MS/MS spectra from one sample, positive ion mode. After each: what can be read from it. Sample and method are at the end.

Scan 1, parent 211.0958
77.038;4 [C6H5+ phenyl], 95.049;10 [C6H7O+], 105.034;100 [C7H5O+ benzoyl], 106.037;5, 149.060;44 [C9H9O2+], 150.064;7
Annotation: [M+H]+ of C11H14O4, probably 2-(2-Hydroxyethoxy)ethyl benzoate, O=C(OCCOCCO)c1ccccc1. RT = 5.6 min.
Structure candidates for C11H14O4 [M+H]+, most likely first: 2-(2-Hydroxyethoxy)ethyl benzoate, O=C(OCCOCCO)c1ccccc1 (0.75) | other (0.25)

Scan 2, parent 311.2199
83.051;10 [C5H7O+], 93.071;10 [C7H9+], 95.050;12 [C6H7O+], 95.086;12 [C7H11+], 105.034;45 [C7H5O+], 105.070;7 [C8H9+], 107.087;9 [C8H11+], 119.085;9 [C9H11+], 133.100;12, 137.096;8 [C9H13O+], 149.060;100 [C9H9O2+], 197.010;10, 275.204;9 [C18H27O2+], 291.190;14
Annotation: C18H31O4+; most likely C18H30O4 as [M+H]+. No structure assigned. RT = 5.6 min

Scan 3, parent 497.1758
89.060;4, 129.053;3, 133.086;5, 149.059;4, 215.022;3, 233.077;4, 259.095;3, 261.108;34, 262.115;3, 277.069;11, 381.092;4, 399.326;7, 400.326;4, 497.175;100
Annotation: Small ions: 89.060 C4H9O2+. No formula scored well. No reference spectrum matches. RT = 5.6 min

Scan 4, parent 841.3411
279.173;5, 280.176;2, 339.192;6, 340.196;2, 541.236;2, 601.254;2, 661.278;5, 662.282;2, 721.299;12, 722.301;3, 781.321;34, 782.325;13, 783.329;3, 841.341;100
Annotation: Mass differences fit C2H4O2 to 781.321, C6H12O6 to 661.278. No formula scored well. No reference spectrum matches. RT = 5.7 min

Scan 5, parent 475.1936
105.033;14 [C7H5O+], 149.025;6 [C8H5O3+], 149.059;100 [C9H9O2+], 150.062;10, 163.075;5, 193.085;6, 257.099;4 [C19H13O+]
Annotation: C25H31O9+; most likely C25H30O9 as [M+H]+. No structure assigned. This ion alone may not settle the call. RT = 5.7 min

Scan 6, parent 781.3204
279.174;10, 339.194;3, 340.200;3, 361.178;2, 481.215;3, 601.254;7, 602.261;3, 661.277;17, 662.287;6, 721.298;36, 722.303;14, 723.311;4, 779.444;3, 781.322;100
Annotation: Best ion formula, uncertain: C36H54NaO17+. This scan alone may not settle the call. RT = 5.7 min

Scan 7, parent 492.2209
89.060;11 [C4H9O2+], 105.033;42 [C7H5O+], 129.052;22, 149.023;48 [C8H5O3+], 149.060;48 [C9H9O2+], 150.061;10, 163.075;100 [C10H11O2+], 164.078;12, 233.075;24, 267.052;13 [C12H11O7+], 277.067;57, 375.136;28, 381.093;24, 489.279;14
Annotation: Best ion formula, uncertain: C25H34NO9+. This ion alone may not settle the call. RT = 5.7 min

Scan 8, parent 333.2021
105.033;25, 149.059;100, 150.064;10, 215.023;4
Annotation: Best ion formula, uncertain: C18H30NaO4+. This ion alone may not settle the call. RT = 5.8 min

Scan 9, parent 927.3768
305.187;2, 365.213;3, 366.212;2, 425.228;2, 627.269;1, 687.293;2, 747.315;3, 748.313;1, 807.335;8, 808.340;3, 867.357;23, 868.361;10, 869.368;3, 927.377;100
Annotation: Mass differences fit C2H4O2 to 867.357, C6H12O6 to 747.315. No formula scored well. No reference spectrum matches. RT = 5.8 min

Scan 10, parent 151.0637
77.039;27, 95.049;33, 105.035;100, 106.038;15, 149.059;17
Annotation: Best ion formula, uncertain: C6H7N4O+. This scan alone may not settle the call. Much of the strong signal is not assigned to this ion. RT = 6.0 min

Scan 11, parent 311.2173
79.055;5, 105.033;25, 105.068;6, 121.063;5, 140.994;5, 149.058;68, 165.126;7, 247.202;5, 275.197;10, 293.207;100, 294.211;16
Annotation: Mass differences fit H2O to 293.207. Small ions: 79.055 C6H7+. No formula scored well. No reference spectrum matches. RT = 6.3 min

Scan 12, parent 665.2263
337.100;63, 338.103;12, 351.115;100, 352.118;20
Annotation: Ranked ion formulas (unconfirmed): C35H37O13+ 0.15. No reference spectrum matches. RT = 6.4 min

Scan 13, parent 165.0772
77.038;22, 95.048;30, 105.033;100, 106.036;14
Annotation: Ranked ion formulas (unconfirmed): C7H9N4O+ 0.77. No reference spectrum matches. RT = 6.8 min

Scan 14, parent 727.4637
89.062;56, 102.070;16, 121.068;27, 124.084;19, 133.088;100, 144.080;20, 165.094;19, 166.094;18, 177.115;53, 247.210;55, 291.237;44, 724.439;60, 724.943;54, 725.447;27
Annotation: Best ion formula, uncertain: C37H68NaO12+. This ion alone may not settle the call. RT = 7.0 min

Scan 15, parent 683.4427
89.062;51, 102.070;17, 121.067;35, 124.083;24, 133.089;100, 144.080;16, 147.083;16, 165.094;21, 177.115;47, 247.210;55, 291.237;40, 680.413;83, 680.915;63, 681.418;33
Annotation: Best ion formula, uncertain: C35H64NaO11+. This scan alone may not settle the call. RT = 7.0 min

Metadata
Sample origin: Homo sapiens
Acquired on: maXis
Preparation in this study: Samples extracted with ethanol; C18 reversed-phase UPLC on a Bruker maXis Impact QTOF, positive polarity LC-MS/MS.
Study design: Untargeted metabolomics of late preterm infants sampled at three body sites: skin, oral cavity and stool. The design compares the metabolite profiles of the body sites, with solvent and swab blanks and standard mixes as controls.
Material: feces
Clinical group: healthy late preterm infant
Method: C18 RP-UPLC maXis Impact positive mode
Tags: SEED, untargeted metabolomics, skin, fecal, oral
